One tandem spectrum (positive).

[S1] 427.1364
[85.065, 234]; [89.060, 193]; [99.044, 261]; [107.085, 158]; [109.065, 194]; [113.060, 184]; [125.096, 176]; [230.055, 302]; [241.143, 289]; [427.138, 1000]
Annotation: Ion C21H24NaO8+, likely [M+Na]+ of C21H24O8; structure open. This scan alone may not settle the call. Elutes at 2.5 min.

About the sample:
Organism: Homo sapiens
Acquired on: Q Exactive
Study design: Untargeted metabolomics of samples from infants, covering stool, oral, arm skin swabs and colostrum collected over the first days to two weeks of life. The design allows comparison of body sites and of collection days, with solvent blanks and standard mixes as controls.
Run details: material: arm skin swab; time: day 2; method: C18 reverse phase, positive ESI, Q Exactive; extract: ethanol-water (9:1)
